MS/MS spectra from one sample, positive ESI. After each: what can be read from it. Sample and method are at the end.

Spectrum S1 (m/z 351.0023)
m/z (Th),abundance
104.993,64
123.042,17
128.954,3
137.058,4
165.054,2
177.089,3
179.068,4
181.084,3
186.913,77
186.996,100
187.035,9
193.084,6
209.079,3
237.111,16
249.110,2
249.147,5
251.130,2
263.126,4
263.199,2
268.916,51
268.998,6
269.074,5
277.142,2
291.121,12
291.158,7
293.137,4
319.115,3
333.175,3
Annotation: Likely salt cluster ion: C8H12O8Na5+. This scan alone may not settle the call. Elutes at 2.7 min.

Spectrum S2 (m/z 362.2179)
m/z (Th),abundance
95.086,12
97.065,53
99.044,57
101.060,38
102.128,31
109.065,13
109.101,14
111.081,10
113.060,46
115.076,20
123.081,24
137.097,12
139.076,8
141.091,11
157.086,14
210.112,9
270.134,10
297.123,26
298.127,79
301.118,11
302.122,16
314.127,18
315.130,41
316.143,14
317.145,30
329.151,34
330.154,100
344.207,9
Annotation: The ion is C17H32NO7+. This scan alone may not settle the call. Elutes at 2.4 min.

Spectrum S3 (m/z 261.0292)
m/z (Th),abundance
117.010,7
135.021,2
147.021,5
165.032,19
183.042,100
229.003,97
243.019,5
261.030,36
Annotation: Likely calcium adduct ion: CaC8H13O7+. Elutes at 2.3 min.

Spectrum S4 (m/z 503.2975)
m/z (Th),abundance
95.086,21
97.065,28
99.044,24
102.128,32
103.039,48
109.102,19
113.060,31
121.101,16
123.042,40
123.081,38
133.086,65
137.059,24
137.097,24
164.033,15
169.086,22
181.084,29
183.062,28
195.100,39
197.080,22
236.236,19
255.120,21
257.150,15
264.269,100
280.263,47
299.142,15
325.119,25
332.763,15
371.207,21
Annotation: By mass alone: 137.097 C9H13O+, 133.086 C6H13O3+, 123.081 C8H11O+, 121.101 C9H13+, 109.102 C8H13+, 103.039 C4H7O3+, 102.128 C6H16N+, 95.086 C7H11+. Often a marker: 133.086 (polyethylene glycol unit); isomers are possible. Elutes at 2.3 min.

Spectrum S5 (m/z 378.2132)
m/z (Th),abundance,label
97.065,65,C6H9O+
99.044,100,C5H7O2+
101.060,38,C5H9O2+
111.080,21,
113.060,49,C6H9O2+
115.076,48,C6H11O2+
115.868,21,
123.080,35,C8H11O+
141.091,52,C8H13O2+
151.986,19,
152.040,19,
305.360,20,
318.141,30,
327.856,21,
Annotation: Best ion formula, uncertain: C17H32NO8+. This spectrum alone may not be enough to confirm it. Elutes at 2.8 min.

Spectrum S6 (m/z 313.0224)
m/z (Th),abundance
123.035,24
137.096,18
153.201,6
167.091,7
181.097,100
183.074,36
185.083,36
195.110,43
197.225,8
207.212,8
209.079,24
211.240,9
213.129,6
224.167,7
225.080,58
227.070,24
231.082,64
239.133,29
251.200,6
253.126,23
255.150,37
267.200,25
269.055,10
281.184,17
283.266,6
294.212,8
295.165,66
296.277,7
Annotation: Unknown. Elutes at 2.7 min.

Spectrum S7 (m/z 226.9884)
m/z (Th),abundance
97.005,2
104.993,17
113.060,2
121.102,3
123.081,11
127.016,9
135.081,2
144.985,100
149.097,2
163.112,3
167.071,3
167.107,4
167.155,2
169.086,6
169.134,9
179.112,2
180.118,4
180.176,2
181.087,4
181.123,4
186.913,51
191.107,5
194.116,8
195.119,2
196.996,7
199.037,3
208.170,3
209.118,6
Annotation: Likely inorganic or metal-containing ion. This scan alone may not settle the call. Elutes at 2.7 min.

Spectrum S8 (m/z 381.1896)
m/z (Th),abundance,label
121.063,1,C6H10NaO+
123.042,6,C5H8NaO2+
137.058,3,C6H10NaO2+
179.105,3,C9H16NaO2+
181.084,3,C8H14NaO3+
193.084,3,C9H14NaO3+
193.121,3,C10H18NaO2+
195.100,2,C9H16NaO3+
207.100,1,C10H16NaO3+
209.079,11,C9H14NaO4+
217.046,2,
217.082,3,
223.095,4,C10H16NaO4+
237.111,2,C11H18NaO4+
249.112,2,
251.090,2,C11H16NaO5+
251.127,2,C12H20NaO4+
263.126,1,C13H20NaO4+
267.085,1,C11H16NaO6+
267.121,13,C12H20NaO5+
281.137,3,C13H22NaO5+
293.137,4,C14H22NaO5+ (loss of C4H8O2)
293.174,3,C15H26NaO4+ (loss of C3H4O3)
299.124,2,
321.132,2,C15H22NaO6+ (loss of C3H8O)
321.168,3,C16H26NaO5+ (loss of C2H4O2)
323.148,2,C15H24NaO6+ (loss of C3H6O)
381.189,100,precursor
Annotation: Likely formula C18H30O7 ([M+Na]+, ion C18H30NaO7+). Elutes at 2.8 min.

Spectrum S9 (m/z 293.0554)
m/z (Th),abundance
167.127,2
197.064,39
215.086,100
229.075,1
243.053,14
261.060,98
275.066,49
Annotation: Likely inorganic or metal-containing ion. This scan alone may not settle the call. Elutes at 2.5 min.

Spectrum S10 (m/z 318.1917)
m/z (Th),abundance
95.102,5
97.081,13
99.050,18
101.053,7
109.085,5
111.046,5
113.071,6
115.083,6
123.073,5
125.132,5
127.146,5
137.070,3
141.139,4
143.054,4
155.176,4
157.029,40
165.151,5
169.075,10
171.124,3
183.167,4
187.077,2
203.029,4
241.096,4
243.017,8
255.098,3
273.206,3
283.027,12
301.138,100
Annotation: The ion is C15H28NO6+. This scan alone may not settle the call. Much of the strong signal is not assigned to this ion. Elutes at 2.2 min.

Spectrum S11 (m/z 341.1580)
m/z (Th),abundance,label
121.062,2,C6H10NaO+
123.042,6,C5H8NaO2+
137.058,2,C6H10NaO2+
138.066,2,
167.068,1,
181.084,8,C8H14NaO3+
183.063,15,C7H12NaO4+
193.084,2,C9H14NaO3+
193.121,1,C10H18NaO2+
197.079,2,C8H14NaO4+
197.115,1,
209.079,31,C9H14NaO4+
211.095,3,C9H16NaO4+
223.095,2,C10H16NaO4+
235.132,1,
237.111,2,C11H18NaO4+
253.106,3,C11H18NaO5+ (loss of C4H8O2)
253.142,4,C12H22NaO4+ (loss of C3H4O3)
259.055,2,
259.093,2,
259.129,6,
267.121,3,C12H20NaO5+ (loss of C3H6O2)
281.135,1,
283.115,1,
309.132,2,C14H22NaO6+ (loss of CH4O)
311.111,1,C13H20NaO7+ (loss of C2H6)
323.148,2,C15H24NaO6+ (loss of H2O)
341.159,100,precursor
Annotation: Likely formula C15H26O7 ([M+Na]+, ion C15H26NaO7+). Elutes at 2.8 min.

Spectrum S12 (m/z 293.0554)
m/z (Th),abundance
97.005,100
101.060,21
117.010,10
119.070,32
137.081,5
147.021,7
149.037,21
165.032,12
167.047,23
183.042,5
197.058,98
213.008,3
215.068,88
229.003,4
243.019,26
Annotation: Likely inorganic or metal-containing ion. This scan alone may not settle the call. Elutes at 2.5 min.

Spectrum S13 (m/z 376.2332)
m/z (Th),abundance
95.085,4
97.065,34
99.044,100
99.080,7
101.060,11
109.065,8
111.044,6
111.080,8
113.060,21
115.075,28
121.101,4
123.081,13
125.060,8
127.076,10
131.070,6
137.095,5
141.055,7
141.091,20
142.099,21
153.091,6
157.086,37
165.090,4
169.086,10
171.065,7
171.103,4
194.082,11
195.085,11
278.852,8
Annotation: Tentative formulas, best first: C18H34NO7+ (score 0.80, explains 92%). If C18H34NO7+: peaks explained: 194.082 C10H12NO3+, 171.065 C8H11O4+, 169.086 C9H13O3+, 157.086 C8H13O3+, 153.091 C9H13O2+, 141.091 C8H13O2+, 141.055 C7H9O3+, 137.095 C9H13O+, 131.070 C6H11O3+, 127.076 C7H11O2+, 125.060 C7H9O2+, 123.081 C8H11O+, 115.075 C6H11O2+, 113.060 C6H9O2+, 111.080 C7H11O+, 111.044 C6H7O2+, 109.065 C7H9O+, 101.060 C5H9O2+, 99.080 C6H11O+, 99.044 C5H7O2+, 97.065 C6H9O+, 95.085 C7H11+. Elutes at 2.2 min.

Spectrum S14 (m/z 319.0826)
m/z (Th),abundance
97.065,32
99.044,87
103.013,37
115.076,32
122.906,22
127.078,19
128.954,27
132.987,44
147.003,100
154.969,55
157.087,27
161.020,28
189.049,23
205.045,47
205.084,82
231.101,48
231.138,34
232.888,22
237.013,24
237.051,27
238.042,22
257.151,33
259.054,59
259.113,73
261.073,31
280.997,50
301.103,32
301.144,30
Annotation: By mass alone: 99.044 C5H7O2+, 97.065 C6H9O+. Elutes at 2.6 min.

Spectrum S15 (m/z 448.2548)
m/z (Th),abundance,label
93.070,9,C7H9+
95.049,10,C6H7O+
95.086,16,C7H11+
97.065,100,C6H9O+
99.044,86,C5H7O2+
99.080,11,C6H11O+
101.060,43,C5H9O2+
103.039,12,C4H7O3+
109.065,48,C7H9O+
111.044,13,C6H7O2+
111.081,27,C7H11O+
113.060,58,C6H9O2+
115.075,74,C6H11O2+
121.101,9,C9H13+
123.081,32,C8H11O+
125.060,19,C7H9O2+
127.075,18,C7H11O2+
131.071,36,C6H11O3+
137.097,10,C9H13O+
139.076,11,C8H11O2+
141.091,21,C8H13O2+
143.071,13,C7H11O3+
157.087,25,C8H13O3+
165.093,10,
169.086,91,C9H13O3+
185.082,9,
187.097,13,C9H15O4+
318.188,16,
Annotation: Best ion formula, uncertain: C21H38NO9+. Elutes at 2.2 min.

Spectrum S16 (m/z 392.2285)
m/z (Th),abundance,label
95.085,17,C7H11+
97.065,74,C6H9O+
99.044,100,C5H7O2+
99.080,13,C6H11O+
101.060,40,C5H9O2+
109.065,16,C7H9O+
109.102,12,C8H13+
111.045,23,C6H7O2+
111.081,26,C7H11O+
113.060,75,C6H9O2+
115.076,33,C6H11O2+
123.080,37,C8H11O+
125.060,17,C7H9O2+
131.071,30,C6H11O3+
137.096,16,C9H13O+
139.075,18,C8H11O2+
141.091,26,C8H13O2+
149.025,24,
153.090,15,
157.086,15,C8H13O3+
169.086,25,C9H13O3+
298.089,9,
312.029,14,
329.977,9,
353.209,10,
364.809,9,
374.228,13,
Annotation: Best ion formula, uncertain: C18H34NO8+. Elutes at 2.2 min.

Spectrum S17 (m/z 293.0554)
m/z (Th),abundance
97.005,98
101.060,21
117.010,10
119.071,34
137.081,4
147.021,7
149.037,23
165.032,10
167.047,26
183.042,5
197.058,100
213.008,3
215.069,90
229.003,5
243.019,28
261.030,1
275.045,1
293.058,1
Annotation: Likely inorganic or metal-containing ion. This scan alone may not settle the call. Elutes at 2.3 min.

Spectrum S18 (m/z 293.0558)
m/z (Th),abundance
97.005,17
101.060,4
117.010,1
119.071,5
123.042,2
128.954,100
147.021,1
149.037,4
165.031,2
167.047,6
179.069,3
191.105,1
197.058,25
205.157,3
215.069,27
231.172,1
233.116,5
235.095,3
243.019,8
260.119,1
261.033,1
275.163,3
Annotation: Likely inorganic or metal-containing ion. This scan alone may not settle the call. Elutes at 2.7 min.

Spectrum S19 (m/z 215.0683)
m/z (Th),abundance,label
97.005,100,CH6O3P+
101.060,29,C5H9O2+
119.070,49,C5H11O3+ (loss of CH5O3P)
137.081,11,
165.032,7,C5H10O4P+ (loss of CH6O2)
169.087,1,
173.097,1,
215.069,27,precursor
Annotation: Best ion formula, uncertain: C6H16O6P+. Likely class: Organic phosphonic acids and derivatives. Elutes at 2.4 min.

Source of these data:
Species: Homo sapiens
Instrument: LTQ Velos ETD
This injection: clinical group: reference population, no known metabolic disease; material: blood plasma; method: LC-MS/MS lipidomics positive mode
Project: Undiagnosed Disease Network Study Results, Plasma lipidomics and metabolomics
